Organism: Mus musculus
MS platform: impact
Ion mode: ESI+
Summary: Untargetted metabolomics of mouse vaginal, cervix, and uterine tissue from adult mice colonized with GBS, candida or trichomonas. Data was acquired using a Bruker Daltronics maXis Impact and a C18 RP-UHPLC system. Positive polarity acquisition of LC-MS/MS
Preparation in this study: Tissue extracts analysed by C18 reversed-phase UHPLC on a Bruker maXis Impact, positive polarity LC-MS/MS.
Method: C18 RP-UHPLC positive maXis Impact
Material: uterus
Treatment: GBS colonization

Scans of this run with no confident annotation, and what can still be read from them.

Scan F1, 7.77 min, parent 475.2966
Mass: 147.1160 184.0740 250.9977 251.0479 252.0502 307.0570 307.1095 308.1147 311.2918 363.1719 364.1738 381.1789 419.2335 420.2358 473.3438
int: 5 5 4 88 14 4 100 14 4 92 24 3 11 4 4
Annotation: [M+H]+ of C28H43O4P; best candidate, uncertain: bis(2,4-ditert-butylphenyl) hydrogen phosphate, CC(C)(C)c1ccc(OP(=O)(O)Oc2ccc(C(C)(C)C)cc2C(C)(C)C)c(C(C)(C)C)c1. This scan alone may not settle the call.
Ranked candidates for C28H43O4P [M+H]+: bis(2,4-ditert-butylphenyl) hydrogen phosphate, CC(C)(C)c1ccc(OP(=O)(O)Oc2ccc(C(C)(C)C)cc2C(C)(C)C)c(C(C)(C)C)c1: 0.64 | other: 0.36
Assigned peaks: m/z 307.1095 C16H20O4P+ (loss of C12H24) | m/z 251.0479 C12H12O4P+

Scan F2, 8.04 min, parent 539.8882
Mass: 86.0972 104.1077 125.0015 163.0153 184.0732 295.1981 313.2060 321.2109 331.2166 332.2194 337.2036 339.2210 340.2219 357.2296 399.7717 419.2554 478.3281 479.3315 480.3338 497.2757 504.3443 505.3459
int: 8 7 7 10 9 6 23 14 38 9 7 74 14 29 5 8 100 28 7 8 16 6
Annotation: Low-mass fragments fit 104.1077 C5H14NO+, 86.0972 C5H12N+.

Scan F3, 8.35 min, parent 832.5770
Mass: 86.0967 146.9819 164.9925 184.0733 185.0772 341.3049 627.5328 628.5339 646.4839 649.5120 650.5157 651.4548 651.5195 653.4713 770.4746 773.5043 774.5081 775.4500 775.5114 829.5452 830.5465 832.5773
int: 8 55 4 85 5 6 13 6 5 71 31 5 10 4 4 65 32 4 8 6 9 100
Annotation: Precursor loses C3H9N to 773.5043. Low-mass fragments fit 86.0967 C5H12N+.

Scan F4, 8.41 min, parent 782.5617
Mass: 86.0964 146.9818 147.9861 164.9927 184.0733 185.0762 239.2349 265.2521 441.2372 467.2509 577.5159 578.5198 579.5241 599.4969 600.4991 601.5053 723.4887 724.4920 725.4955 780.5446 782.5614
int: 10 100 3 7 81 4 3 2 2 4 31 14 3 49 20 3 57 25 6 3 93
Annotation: Ion formula probably C44H79NO8P+. The selected precursor is its M+2 isotope peak.

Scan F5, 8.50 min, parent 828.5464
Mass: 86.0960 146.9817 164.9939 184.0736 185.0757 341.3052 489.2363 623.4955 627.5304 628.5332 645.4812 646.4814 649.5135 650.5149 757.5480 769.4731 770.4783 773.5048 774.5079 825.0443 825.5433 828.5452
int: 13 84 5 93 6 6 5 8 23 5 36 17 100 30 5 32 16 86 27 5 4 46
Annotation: Ion formula probably C46H80NNaO8P+.
Assigned peaks: m/z 773.5048 C42H73NNaO8P+• | m/z 770.4783 C42H70NNaO8P+ (loss of C4H10) | m/z 341.3052 C21H41O3+ | m/z 164.9939 C2H7NaO5P+ | m/z 146.9817 C2H5NaO4P+ | m/z 86.0960 C5H12N+

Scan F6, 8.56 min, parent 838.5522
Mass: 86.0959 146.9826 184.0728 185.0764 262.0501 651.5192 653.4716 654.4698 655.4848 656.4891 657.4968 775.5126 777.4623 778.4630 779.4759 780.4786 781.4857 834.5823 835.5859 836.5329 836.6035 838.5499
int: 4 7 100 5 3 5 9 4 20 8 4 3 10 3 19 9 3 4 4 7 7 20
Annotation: Ion formula probably C46H79NO10P+. The selected precursor is its M+2 isotope peak.

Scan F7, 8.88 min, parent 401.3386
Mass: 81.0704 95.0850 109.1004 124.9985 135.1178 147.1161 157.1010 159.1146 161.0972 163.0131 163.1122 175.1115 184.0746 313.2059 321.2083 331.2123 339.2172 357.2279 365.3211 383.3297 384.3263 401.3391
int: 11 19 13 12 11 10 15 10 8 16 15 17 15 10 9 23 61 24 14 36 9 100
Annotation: Precursor loses H2O to 383.3297. Low-mass fragments fit 135.1178 C10H15+, 81.0704 C6H9+.

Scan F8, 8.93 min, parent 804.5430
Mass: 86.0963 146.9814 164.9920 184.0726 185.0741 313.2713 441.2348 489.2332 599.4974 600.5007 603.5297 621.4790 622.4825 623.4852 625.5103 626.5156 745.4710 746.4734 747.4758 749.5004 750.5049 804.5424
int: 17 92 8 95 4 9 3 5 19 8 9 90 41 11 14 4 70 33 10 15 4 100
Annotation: Precursor loses C3H9N to 745.4710. Low-mass fragments fit 86.0963 C5H12N+.

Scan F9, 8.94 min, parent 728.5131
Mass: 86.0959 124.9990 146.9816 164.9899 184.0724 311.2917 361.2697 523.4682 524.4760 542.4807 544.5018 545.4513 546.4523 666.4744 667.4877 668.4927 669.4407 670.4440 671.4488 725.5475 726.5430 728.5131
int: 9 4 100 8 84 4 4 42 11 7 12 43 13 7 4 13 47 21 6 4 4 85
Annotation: Precursor loses C3H9N to 669.4407, C2H4O2 to 668.4927.

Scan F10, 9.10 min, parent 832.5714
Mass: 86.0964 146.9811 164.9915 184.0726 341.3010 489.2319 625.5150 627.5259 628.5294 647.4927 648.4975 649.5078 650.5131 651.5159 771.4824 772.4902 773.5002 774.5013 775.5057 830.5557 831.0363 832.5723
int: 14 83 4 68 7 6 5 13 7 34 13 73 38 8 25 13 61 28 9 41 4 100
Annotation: Ion formula probably C46H82NNaO8P+. The selected precursor is its M+2 isotope peak.

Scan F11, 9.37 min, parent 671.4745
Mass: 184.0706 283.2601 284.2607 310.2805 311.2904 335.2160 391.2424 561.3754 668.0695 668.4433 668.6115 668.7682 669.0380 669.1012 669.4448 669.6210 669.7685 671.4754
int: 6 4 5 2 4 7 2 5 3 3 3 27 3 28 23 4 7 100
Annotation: Ion formula probably C34H69N2NaO7P+. Another ion of the same compound would help confirm this.

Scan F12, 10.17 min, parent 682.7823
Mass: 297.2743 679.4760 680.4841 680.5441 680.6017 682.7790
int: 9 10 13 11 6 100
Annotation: Likely inorganic or metal-containing ion. This scan alone may not settle the call.

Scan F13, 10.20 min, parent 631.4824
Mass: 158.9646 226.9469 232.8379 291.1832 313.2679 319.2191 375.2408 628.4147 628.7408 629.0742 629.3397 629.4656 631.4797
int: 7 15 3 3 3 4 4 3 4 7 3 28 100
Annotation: Ion formula probably C37H66NaO6+. The selected precursor is its M+2 isotope peak.

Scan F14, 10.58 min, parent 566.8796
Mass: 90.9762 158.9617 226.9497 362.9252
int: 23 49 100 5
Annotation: Likely inorganic or metal-containing ion.

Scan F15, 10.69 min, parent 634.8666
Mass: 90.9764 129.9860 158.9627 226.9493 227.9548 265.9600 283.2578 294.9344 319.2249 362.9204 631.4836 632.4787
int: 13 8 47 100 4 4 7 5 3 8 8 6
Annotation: Likely inorganic or metal-containing ion.

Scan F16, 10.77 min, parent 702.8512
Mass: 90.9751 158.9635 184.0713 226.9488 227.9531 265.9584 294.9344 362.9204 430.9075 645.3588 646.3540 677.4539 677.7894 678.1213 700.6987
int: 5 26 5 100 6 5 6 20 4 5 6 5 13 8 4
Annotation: Probably not a sample metabolite as such: salt cluster ion, C7H14O21P2Na9+.

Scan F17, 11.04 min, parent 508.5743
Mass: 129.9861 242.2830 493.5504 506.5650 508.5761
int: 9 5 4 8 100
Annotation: Likely inorganic or metal-containing ion.

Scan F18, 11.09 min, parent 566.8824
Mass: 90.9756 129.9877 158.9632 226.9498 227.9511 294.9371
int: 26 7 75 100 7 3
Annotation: Likely inorganic or metal-containing ion.

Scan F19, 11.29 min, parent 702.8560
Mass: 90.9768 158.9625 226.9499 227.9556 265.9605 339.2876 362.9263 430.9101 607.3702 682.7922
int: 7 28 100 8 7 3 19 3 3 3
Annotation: Probably not a sample metabolite as such: salt cluster ion, C7H14O21P2Na9+.

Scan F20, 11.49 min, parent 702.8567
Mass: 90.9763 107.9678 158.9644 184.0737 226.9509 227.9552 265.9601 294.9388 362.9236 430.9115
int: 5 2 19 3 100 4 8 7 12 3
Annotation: Probably not a sample metabolite as such: salt cluster ion, C7H14O21P2Na9+.

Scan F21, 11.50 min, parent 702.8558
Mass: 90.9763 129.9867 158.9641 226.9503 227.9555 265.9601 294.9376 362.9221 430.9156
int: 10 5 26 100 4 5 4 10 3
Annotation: Probably not a sample metabolite as such: salt cluster ion, C7H14O21P2Na9+.

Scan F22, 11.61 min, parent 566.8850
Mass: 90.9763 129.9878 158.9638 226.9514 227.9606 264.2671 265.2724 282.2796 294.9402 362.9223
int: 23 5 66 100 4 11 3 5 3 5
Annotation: Likely inorganic or metal-containing ion.
